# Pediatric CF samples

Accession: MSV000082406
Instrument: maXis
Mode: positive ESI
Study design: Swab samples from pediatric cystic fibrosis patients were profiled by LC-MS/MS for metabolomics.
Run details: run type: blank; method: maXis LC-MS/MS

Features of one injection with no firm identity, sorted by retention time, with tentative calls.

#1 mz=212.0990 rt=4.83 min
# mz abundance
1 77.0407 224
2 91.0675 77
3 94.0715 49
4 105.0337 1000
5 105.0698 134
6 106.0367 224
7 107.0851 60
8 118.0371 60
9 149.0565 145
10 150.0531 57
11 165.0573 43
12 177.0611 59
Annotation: [M+H]+ of C11H14O4; best candidate, uncertain: 2-(2-Hydroxyethoxy)ethyl benzoate, O=C(OCCOCCO)c1ccccc1. Class: Benzene and substituted derivatives. What was isolated is the M+1 isotope of that ion.

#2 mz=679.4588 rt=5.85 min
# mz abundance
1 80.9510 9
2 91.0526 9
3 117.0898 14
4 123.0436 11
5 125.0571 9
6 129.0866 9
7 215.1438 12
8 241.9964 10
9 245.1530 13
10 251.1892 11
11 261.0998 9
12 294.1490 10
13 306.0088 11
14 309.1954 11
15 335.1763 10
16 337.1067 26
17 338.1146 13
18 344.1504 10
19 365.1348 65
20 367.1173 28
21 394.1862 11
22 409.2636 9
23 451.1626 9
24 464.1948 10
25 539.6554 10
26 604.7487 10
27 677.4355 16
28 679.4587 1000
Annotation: No annotation.

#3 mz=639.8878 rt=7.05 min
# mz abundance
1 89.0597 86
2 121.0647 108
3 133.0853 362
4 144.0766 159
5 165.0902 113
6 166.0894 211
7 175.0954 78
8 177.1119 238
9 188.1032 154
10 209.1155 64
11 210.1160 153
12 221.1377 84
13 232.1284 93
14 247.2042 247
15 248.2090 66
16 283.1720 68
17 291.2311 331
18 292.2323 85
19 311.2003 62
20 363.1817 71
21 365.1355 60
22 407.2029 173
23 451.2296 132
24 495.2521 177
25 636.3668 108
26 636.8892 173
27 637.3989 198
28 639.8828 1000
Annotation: Small ions: 121.0647 C8H9O+, 89.0597 C4H9O2+. Often a marker: 89.0597 (polyethylene glycol unit); isomers are possible.

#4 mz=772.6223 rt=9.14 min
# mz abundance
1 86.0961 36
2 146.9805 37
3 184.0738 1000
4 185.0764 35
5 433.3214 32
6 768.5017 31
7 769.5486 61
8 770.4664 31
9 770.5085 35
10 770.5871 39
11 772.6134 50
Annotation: Tentative composition C44H87NO7P+.

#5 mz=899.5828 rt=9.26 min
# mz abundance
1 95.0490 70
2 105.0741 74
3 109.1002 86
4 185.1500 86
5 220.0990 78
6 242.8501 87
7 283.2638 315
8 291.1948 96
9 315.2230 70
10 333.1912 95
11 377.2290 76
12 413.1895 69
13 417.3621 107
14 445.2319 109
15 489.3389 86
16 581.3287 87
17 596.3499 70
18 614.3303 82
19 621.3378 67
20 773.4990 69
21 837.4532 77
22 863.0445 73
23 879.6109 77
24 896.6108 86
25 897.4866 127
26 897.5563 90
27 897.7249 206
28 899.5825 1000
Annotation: Small ions: 109.1002 C8H13+, 95.0490 C6H7O+.

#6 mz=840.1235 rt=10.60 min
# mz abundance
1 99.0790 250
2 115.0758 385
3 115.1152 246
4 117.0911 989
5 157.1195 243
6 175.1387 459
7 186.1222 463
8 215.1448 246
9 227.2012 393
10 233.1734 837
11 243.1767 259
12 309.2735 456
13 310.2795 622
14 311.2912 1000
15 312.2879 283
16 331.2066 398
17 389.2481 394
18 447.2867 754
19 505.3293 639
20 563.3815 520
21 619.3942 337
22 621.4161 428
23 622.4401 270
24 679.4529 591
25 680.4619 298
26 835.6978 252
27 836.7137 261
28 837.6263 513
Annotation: Small ions: 117.0911 C6H13O2+, 115.0758 C6H11O2+.

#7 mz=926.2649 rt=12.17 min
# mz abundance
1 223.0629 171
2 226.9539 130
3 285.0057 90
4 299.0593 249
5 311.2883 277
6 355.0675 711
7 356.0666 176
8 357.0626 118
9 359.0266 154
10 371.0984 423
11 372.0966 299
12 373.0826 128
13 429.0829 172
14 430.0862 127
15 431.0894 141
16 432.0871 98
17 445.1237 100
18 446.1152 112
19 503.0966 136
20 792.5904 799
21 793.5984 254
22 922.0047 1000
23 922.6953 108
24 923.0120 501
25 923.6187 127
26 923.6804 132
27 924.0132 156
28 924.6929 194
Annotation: Likely siloxane background ion. This scan alone may not settle the call.

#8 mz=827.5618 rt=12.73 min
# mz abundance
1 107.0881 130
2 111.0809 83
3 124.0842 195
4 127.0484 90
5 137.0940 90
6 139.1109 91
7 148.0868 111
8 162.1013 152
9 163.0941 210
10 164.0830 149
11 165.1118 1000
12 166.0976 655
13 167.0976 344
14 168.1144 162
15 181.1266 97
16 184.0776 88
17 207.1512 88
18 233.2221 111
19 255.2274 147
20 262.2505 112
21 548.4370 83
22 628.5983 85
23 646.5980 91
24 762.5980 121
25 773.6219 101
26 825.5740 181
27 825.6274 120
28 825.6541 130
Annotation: Small ions: 162.1013 C9H12N3+, 111.0809 C7H11O+.

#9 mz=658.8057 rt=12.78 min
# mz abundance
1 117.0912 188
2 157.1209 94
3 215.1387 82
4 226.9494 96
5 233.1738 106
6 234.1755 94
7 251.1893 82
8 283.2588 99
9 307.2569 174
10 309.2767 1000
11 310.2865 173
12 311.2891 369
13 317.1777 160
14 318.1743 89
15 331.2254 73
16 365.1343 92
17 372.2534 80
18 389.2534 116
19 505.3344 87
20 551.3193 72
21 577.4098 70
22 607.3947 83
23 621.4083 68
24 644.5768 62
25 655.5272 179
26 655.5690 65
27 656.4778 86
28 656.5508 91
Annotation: Small ions: 117.0912 C6H13O2+.
